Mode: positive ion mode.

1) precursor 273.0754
strong (>30%): 169.013 [C7H5O5+] 273.075 [C15H13O5+ precursor]
medium (5-30%): 131.049 [C9H7O+] 103.055 [C8H7+] 168.029
weak (<5%): 187.024 123.008 91.055 [C7H7+] 173.060
Annotation: [M+H]+ of C15H12O5; a weak lead is Dihydrobaicalein, O=C1CC(c2ccccc2)Oc2cc(O)c(O)c(O)c21 or something close to it. Confidence 0.70. Collision energy 27.5.

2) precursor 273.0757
strong (>30%): 169.013 [C7H5O5+] 273.076 [C15H13O5+ precursor]
medium (5-30%): 131.049 [C9H7O+] 103.055 [C8H7+] 123.008
weak (<5%): 91.055 [C7H7+] 173.060 95.013 187.025
Annotation: [M+H]+ of C15H12O5; a weak lead is Dihydrobaicalein, O=C1CC(c2ccccc2)Oc2cc(O)c(O)c(O)c21 or something close to it. Confidence 0.70. Collision energy 27.5.

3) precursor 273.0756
strong (>30%): 169.013 [C7H5O5+] 273.075 [C15H13O5+ precursor]
medium (5-30%): 131.049 [C9H7O+] 103.055 [C8H7+] 187.024 123.008
weak (<5%): 91.055 68.998 95.013
Annotation: [M+H]+ of C15H12O5; a weak lead is Dihydrobaicalein, O=C1CC(c2ccccc2)Oc2cc(O)c(O)c(O)c21 or something close to it. Confidence 0.70. Collision energy 27.5.

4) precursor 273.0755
strong (>30%): 169.013 [C7H5O5+] 273.076 [C15H13O5+ precursor]
medium (5-30%): 131.049 [C9H7O+] 103.055 [C8H7+] 187.024 123.008
weak (<5%): 91.055 [C7H7+] 95.013 [C5H3O2+]
Annotation: [M+H]+ of C15H12O5; a weak lead is Dihydrobaicalein, O=C1CC(c2ccccc2)Oc2cc(O)c(O)c(O)c21 or something close to it. Confidence 0.70. Collision energy 27.5.

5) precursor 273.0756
strong (>30%): 169.013 [C7H5O5+] 273.076 [C15H13O5+ precursor]
medium (5-30%): 131.049 [C9H7O+] 103.055 [C8H7+] 187.024 123.008
weak (<5%): 91.055
Annotation: [M+H]+ of C15H12O5; a weak lead is Dihydrobaicalein, O=C1CC(c2ccccc2)Oc2cc(O)c(O)c(O)c21 or something close to it. Confidence 0.70. Collision energy 27.5.

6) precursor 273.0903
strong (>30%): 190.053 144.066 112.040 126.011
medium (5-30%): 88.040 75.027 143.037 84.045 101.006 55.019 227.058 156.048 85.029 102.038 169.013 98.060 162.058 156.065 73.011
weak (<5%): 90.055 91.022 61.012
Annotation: Ranked ion formulas (unconfirmed): C11H17N2O4S+ 0.65. The first would be C11H16N2O4S as [M+H]+. If C11H17N2O4S+: fragments: 190.053 C7H12NO3S+, 162.058 C6H12NO2S+, 156.065 C7H10NO3+, 156.048 C7H10NOS+, 144.066 C6H10NO3+, 112.040 C5H6NO2+, 102.038 C4H8NS+, 101.006 C4H5OS+, 98.060 C5H8NO+, 91.022 C3H7OS+, 90.055 C3H8NO2+, 88.040 C3H6NO2+, 85.029 C4H5O2+, 84.045 C4H6NO+, 75.027 C3H7S+, 73.011 C3H5S+, 61.012 C2H5S+, 55.019 C3H3O+. Collision energy 27.5.

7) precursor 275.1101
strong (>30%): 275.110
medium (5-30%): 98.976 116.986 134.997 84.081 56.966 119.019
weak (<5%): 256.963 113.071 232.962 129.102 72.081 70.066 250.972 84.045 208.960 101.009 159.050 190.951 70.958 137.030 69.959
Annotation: By mass alone: 129.102 C6H13N2O+, 113.071 C5H9N2O+, 84.081 C5H10N+, 84.045 C4H6NO+, 72.081 C4H10N+. Collision energy 27.5.

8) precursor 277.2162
strong (>30%): 277.216 [C18H29O2+ precursor] 93.070 [C7H9+] 79.055 [C6H7+] 81.071 [C6H9+] 107.086 [C8H11+] 67.055 [C5H7+] 91.055 [C7H7+]
medium (5-30%): 95.086 [C7H11+] 105.070 [C8H9+] 121.101 [C9H13+] 55.055 [C4H7+] 69.071 [C5H9+] 135.117 [C10H15+] 119.086 [C9H11+] 133.101 [C10H13+] 147.117 [C11H15+] 95.050 [C6H7O+] 149.132 [C11H17+] 109.101 [C8H13+] 83.086 [C6H11+] 161.132 [C12H17+] 259.206 [C18H27O+ (H2O lost)]
Annotation: A weak lead: FA 18:3;O, C18H30O3, [M+H-H2O]+. Confidence 0.51. Collision energy 27.5.

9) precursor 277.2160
strong (>30%): 93.070 [C7H9+] 277.216 [C18H29O2+ precursor] 79.055 [C6H7+] 81.071 [C6H9+] 71.086 [C5H11+] 107.086 [C8H11+] 67.055 [C5H7+] 91.055 [C7H7+] 99.081 [C6H11O+] 163.112 [C11H15O+] 95.086 [C7H11+] 135.117 [C10H15+] 105.070 [C8H9+]
medium (5-30%): 121.101 [C9H13+] 55.055 [C4H7+] 119.086 [C9H11+] 137.060 [C8H9O2+] 69.071 [C5H9+] 151.112 [C10H15O+] 133.101 [C10H13+] 145.101 [C11H13+] 259.206 [C18H27O+ (H2O lost)]
Annotation: A weak lead: FA 18:3;O, C18H30O3, [M+H-H2O]+. Confidence 0.50. Collision energy 27.5.

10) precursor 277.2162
strong (>30%): 277.216 [C18H29O2+ precursor] 93.070 [C7H9+] 79.055 [C6H7+] 81.070 [C6H9+] 67.055 [C5H7+] 107.086 [C8H11+]
medium (5-30%): 91.055 [C7H7+] 95.086 [C7H11+] 105.070 [C8H9+] 121.101 [C9H13+] 135.117 [C10H15+] 55.055 [C4H7+] 119.086 [C9H11+] 69.071 [C5H9+] 149.132 [C11H17+] 95.050 [C6H7O+] 133.101 [C10H13+] 147.117 [C11H15+] 259.205 [C18H27O+ (H2O lost)] 109.101 [C8H13+] 83.086 [C6H11+] 161.132 [C12H17+]
Annotation: A weak lead: FA 18:3;O, C18H30O3, [M+H-H2O]+. Confidence 0.51. Collision energy 27.5.

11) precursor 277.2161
strong (>30%): 277.216 [C18H29O2+ precursor] 93.070 [C7H9+] 79.055 [C6H7+] 67.055 [C5H7+] 81.071 [C6H9+] 107.086 [C8H11+]
medium (5-30%): 95.086 [C7H11+] 91.055 [C7H7+] 135.117 [C10H15+] 121.101 [C9H13+] 55.055 [C4H7+] 105.070 [C8H9+] 69.071 [C5H9+] 149.132 [C11H17+] 109.101 [C8H13+] 119.086 [C9H11+] 71.086 [C5H11+] 95.050 [C6H7O+] 259.205 [C18H27O+ (H2O lost)] 163.112 [C11H15O+] 147.117 [C11H15+] 133.101 [C10H13+]
Annotation: A weak lead: FA 18:3;O, C18H30O3, [M+H-H2O]+. Confidence 0.51. Collision energy 27.5.

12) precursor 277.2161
strong (>30%): 277.216 [C18H29O2+ precursor] 93.070 [C7H9+] 79.055 [C6H7+] 67.055 [C5H7+] 81.070 [C6H9+] 107.086 [C8H11+] 91.055 [C7H7+]
medium (5-30%): 95.086 [C7H11+] 55.055 [C4H7+] 105.070 [C8H9+] 135.117 [C10H15+] 121.101 [C9H13+] 69.071 [C5H9+] 71.086 [C5H11+] 119.086 [C9H11+] 133.101 [C10H13+] 149.132 [C11H17+] 109.101 [C8H13+] 95.050 [C6H7O+] 259.205 [C18H27O+ (H2O lost)] 147.117 [C11H15+] 163.112 [C11H15O+]
Annotation: A weak lead: FA 18:3;O, C18H30O3, [M+H-H2O]+. Confidence 0.51. Collision energy 27.5.

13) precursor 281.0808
strong (>30%): 195.029 81.034 [C5H5O+]
medium (5-30%): 53.039 [C4H5+] 167.034 [C8H7O4+] 149.023 [C8H5O3+] 281.081 [C17H13O4+ precursor] 177.018 [C9H5O4+]
Annotation: Best ion formula, uncertain: C17H13O4+. Confidence 0.73. Collision energy 27.5.

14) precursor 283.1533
strong (>30%): 283.151 227.128 163.112 135.117 93.070 95.086
medium (5-30%): 107.086 145.101 79.055 81.071 121.029 67.055 181.122 107.049 121.101 119.086 55.055 91.055 57.034 69.071 117.070 95.050
Annotation: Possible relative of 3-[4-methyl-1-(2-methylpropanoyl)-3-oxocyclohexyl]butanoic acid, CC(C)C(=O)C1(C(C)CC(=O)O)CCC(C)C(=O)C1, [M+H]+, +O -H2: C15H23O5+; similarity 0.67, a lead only. Ranked ion formulas (unconfirmed): C15H23O5+ 0.38. Neutral losses: C6H10O5 to 121.101. By mass alone: 163.112 C11H15O+, 145.101 C11H13+, 135.117 C10H15+, 121.101 C9H13+, 119.086 C9H11+, 117.070 C9H9+, 107.086 C8H11+, 107.049 C7H7O+, 95.086 C7H11+, 95.050 C6H7O+, 93.070 C7H9+, 91.055 C7H7+, 81.071 C6H9+, 79.055 C6H7+. Collision energy 27.5.

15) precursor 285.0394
strong (>30%): 285.039 [C15H9O6+ precursor] 139.003 257.044 [C14H9O5+ (CO lost)]
medium (5-30%): 68.998 [C3HO2+] 119.049 121.029 [C7H5O2+]
weak (<5%): 111.008 [C5H3O3+] 157.013 185.008 [C7H5O6+] 91.055 258.048 187.039 195.044
Annotation: Ion C15H9O6+, likely [M+H]+ of C15H8O6; structure open. Confidence 0.86. Collision energy 27.5.
Candidates, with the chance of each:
  O=C1C=C(O)c2c(oc(-c3ccc(O)cc3)cc2=O)C1=O as [M+H]+ (in silico) 0.16
  Nortangeretin, O=c1cc(-c2ccc(O)cc2)oc2c(O)c(O)c(O)c(O)c12 as [M+H-H2O]+ 0.05
  not listed 0.79

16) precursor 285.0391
strong (>30%): 285.039 [C15H9O6+ precursor] 257.044 [C14H9O5+ (CO lost)] 139.002 68.998 [C3HO2+]
medium (5-30%): 119.049 121.029 [C7H5O2+]
weak (<5%): 111.008 [C5H3O3+] 91.055 157.013 185.008 [C7H5O6+] 258.048 183.117 182.993 225.163
Annotation: Ion C15H9O6+, likely [M+H]+ of C15H8O6; structure open. Confidence 0.86. Collision energy 27.5.
Candidates, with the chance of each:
  O=C1C=C(O)c2c(oc(-c3ccc(O)cc3)cc2=O)C1=O as [M+H]+ (in silico) 0.16
  Nortangeretin, O=c1cc(-c2ccc(O)cc2)oc2c(O)c(O)c(O)c(O)c12 as [M+H-H2O]+ 0.05
  not listed 0.79

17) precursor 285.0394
strong (>30%): 285.039 [C15H9O6+ precursor] 139.003 257.044 [C14H9O5+ (CO lost)] 68.998 [C3HO2+]
medium (5-30%): 119.049 121.029 [C7H5O2+] 91.055
weak (<5%): 111.008 [C5H3O3+] 69.099 81.034 185.008 [C7H5O6+] 157.013 193.122 258.048 85.029 131.049
Annotation: Ion C15H9O6+, likely [M+H]+ of C15H8O6; structure open. Confidence 0.86. Collision energy 27.5.
Candidates, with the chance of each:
  O=C1C=C(O)c2c(oc(-c3ccc(O)cc3)cc2=O)C1=O as [M+H]+ (in silico) 0.16
  Nortangeretin, O=c1cc(-c2ccc(O)cc2)oc2c(O)c(O)c(O)c(O)c12 as [M+H-H2O]+ 0.05
  not listed 0.79

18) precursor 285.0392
strong (>30%): 285.040 [C15H9O6+ precursor] 257.044 [C14H9O5+ (CO lost)] 139.003 68.998 [C3HO2+]
medium (5-30%): 119.049 121.029 [C7H5O2+] 270.052 91.055
weak (<5%): 157.013 185.008 [C7H5O6+] 105.070 111.008 258.049 81.071
Annotation: Ion C15H9O6+, likely [M+H]+ of C15H8O6; structure open. Confidence 0.86. Collision energy 27.5.
Candidates, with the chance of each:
  O=C1C=C(O)c2c(oc(-c3ccc(O)cc3)cc2=O)C1=O as [M+H]+ (in silico) 0.16
  Nortangeretin, O=c1cc(-c2ccc(O)cc2)oc2c(O)c(O)c(O)c(O)c12 as [M+H-H2O]+ 0.05
  not listed 0.79

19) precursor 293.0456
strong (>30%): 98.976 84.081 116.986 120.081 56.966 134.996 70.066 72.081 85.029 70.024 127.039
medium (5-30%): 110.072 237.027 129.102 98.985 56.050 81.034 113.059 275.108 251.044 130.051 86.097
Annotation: By mass alone: 130.051 C5H8NO3+, 127.039 C6H7O3+, 86.097 C5H12N+, 85.029 C4H5O2+, 84.081 C5H10N+, 81.034 C5H5O+, 72.081 C4H10N+. Collision energy 27.5.

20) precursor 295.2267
strong (>30%): 127.016 67.055 [C5H7+] 81.071 [C6H9+] 277.216 [C18H29O2+ (H2O lost)] 93.070 [C7H9+]
medium (5-30%): 79.055 [C6H7+] 95.086 [C7H11+] 107.086 [C8H11+] 55.055 [C4H7+] 71.086 [C5H11+] 109.101 [C8H13+] 105.070 [C8H9+] 99.081 [C6H11O+] 91.055 [C7H7+] 69.071 [C5H9+] 151.112 [C10H15O+] 135.117 [C10H15+] 97.102 [C7H13+] 83.086 [C6H11+] 121.101 [C9H13+] 145.101 [C11H13+] 119.086 [C9H11+]
Annotation: The ion is C18H31O3+. Confidence 1.00. Collision energy 27.5.

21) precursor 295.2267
strong (>30%): 127.016 67.055 [C5H7+] 81.071 [C6H9+] 277.216 [C18H29O2+ (H2O lost)] 93.070 [C7H9+]
medium (5-30%): 79.055 [C6H7+] 95.086 [C7H11+] 107.086 [C8H11+] 55.055 [C4H7+] 71.086 [C5H11+] 109.101 [C8H13+] 105.070 [C8H9+] 99.081 [C6H11O+] 91.055 [C7H7+] 69.071 [C5H9+] 151.112 [C10H15O+] 135.117 [C10H15+] 97.102 [C7H13+] 83.086 [C6H11+] 121.101 [C9H13+] 145.101 [C11H13+] 119.086 [C9H11+]
Annotation: The ion is C18H31O3+. Confidence 1.00. Collision energy 27.5.

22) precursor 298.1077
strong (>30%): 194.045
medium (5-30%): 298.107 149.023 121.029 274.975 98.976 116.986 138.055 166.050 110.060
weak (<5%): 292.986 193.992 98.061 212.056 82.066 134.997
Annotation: Ranked ion formulas (unconfirmed): C17H16NO4+ 0.84. The first would be C17H15NO4 as [M+H]+. If C17H16NO4+: fragment formulas: 194.045 C9H8NO4+, 166.050 C8H8NO3+, 149.023 C8H5O3+, 138.055 C7H8NO2+, 121.029 C7H5O2+, 110.060 C6H8NO+, 98.061 C5H8NO+. Collision energy 27.5.

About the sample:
Study organism: Scutellaria barbata
Acquired on: Q Exactive
Data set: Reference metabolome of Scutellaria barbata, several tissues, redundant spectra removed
